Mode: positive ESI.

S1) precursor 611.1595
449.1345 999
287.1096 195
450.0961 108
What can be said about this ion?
Tentative composition C27H31O16+. This scan alone may not settle the call. Some main peaks are unassigned, so the spectrum may be mixed. Elutes at 36.0 min. CE 35.

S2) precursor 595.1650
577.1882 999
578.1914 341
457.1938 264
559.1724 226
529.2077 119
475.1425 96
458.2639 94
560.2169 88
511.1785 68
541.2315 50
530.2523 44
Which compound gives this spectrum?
Tentative composition C27H31O15+. This scan alone may not settle the call. Some main peaks are unassigned, so the spectrum may be mixed. Elutes at 34.0 min. CE 35.

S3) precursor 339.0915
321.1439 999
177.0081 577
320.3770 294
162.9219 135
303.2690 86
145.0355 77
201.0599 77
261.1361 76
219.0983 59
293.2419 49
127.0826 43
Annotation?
Tentative composition C12H19O11+. This scan alone may not settle the call. Some main peaks are unassigned, so the spectrum may be mixed. Elutes at 35.1 min. CE 35.

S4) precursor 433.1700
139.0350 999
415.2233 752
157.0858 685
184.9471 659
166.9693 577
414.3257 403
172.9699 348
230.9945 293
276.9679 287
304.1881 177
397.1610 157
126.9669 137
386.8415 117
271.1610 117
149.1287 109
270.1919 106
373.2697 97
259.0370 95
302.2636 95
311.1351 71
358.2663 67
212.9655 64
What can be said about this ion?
Small ions: 157.0858 C8H13O3+, 149.1287 C6H17N2O2+. Formula: undetermined. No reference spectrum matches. Elutes at 34.3 min. CE 35.

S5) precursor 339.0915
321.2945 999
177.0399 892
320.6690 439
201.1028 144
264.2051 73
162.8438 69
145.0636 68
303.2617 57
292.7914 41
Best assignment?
Precursor loses C6H10O5 to 177.0399. Tentative composition C12H19O11+. Some main peaks are unassigned, so the spectrum may be mixed. Elutes at 35.0 min. CE 35.

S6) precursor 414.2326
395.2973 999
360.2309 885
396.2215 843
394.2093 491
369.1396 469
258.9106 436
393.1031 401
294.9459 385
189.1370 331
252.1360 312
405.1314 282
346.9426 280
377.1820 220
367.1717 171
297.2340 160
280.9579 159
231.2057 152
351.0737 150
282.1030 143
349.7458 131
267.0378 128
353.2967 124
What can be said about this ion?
Precursor loses H2O to 396.2215. Formula: undetermined. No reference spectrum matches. Elutes at 34.2 min. CE 35.

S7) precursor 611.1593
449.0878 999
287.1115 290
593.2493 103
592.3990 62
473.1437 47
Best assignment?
The ion is C27H31O16+. This scan alone may not settle the call. Elutes at 35.4 min. CE 35.

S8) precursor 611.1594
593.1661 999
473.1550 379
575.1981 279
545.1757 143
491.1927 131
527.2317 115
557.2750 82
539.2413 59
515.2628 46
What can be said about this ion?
Tentative composition C27H31O16+. This scan alone may not settle the call. Some main peaks are unassigned, so the spectrum may be mixed. Elutes at 34.8 min. CE 35.

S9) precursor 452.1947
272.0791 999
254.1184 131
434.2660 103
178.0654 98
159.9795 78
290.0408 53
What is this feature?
Candidate ion formulas, none certain: C21H31N3O6P+ (69% of fragment height). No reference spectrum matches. Elutes at 34.5 min. CE 35.

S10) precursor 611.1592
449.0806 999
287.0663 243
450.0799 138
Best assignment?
The ion is C27H31O16+. This scan alone may not settle the call. Some main peaks are unassigned, so the spectrum may be mixed. Elutes at 35.9 min. CE 35.

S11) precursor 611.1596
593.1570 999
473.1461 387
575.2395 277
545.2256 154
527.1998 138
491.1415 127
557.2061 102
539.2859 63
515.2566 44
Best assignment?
Tentative composition C27H31O16+. This scan alone may not settle the call. Elutes at 34.8 min. CE 35.

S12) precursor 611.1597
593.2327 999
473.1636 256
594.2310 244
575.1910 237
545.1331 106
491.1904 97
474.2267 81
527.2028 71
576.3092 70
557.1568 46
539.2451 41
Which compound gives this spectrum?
Tentative composition C27H31O16+. Some main peaks are unassigned, so the spectrum may be mixed. Elutes at 34.9 min. CE 35.

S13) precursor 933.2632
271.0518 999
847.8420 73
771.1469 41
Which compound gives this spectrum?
Tentative composition C43H49O23+. This scan alone may not settle the call. Elutes at 35.1 min. CE 35.

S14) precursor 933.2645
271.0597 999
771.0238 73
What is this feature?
Likely formula C43H49O23 ([M]+, ion C43H49O23+). Elutes at 35.2 min. CE 35.

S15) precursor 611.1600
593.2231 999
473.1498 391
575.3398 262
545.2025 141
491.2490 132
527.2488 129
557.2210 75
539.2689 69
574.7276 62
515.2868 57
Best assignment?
Tentative composition C27H31O16+. Some main peaks are unassigned, so the spectrum may be mixed. Elutes at 34.8 min. CE 35.

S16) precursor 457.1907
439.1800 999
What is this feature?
Precursor loses H2O to 439.1800. Candidate ion formulas, none certain: C18H33O13+ (66% of fragment height); C17H30N4NaO9+ (66% of fragment height). The first would be C18H32O13 as [M+H]+. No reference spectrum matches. Elutes at 35.4 min. CE 35.

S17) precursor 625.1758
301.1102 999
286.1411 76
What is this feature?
Tentative composition C28H33O16+. This scan alone may not settle the call. Elutes at 34.2 min. CE 35.

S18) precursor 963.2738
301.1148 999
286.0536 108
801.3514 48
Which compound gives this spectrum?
Tentative composition C44H51O24+. This scan alone may not settle the call. Elutes at 35.6 min. CE 35.

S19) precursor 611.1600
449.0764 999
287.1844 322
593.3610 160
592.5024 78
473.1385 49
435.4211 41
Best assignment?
The ion is C27H31O16+. This scan alone may not settle the call. Some main peaks are unassigned, so the spectrum may be mixed. Elutes at 35.5 min. CE 35.

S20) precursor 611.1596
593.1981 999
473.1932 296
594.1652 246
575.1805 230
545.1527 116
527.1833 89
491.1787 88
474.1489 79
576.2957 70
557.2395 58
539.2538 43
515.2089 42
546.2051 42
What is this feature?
Tentative composition C27H31O16+. This scan alone may not settle the call. Some main peaks are unassigned, so the spectrum may be mixed. Elutes at 34.9 min. CE 35.

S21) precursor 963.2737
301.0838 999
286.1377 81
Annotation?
Tentative composition C44H51O24+. This scan alone may not settle the call. Elutes at 35.6 min. CE 35.

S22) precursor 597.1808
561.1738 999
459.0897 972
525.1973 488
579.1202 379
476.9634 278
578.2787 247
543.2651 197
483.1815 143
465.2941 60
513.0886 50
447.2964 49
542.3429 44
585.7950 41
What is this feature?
Formula: undetermined. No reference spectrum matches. Elutes at 35.1 min. CE 35.

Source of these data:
Listed for the study as a whole: Petroselinum crispum, blank sample
MS platform: LTQ-FT (Thermo Fisher Scientific)
Run details: organism: Petroselinum crispum; cultivar: Paramount; tissue: shoot
Data set: LC-MS analysis of parsley
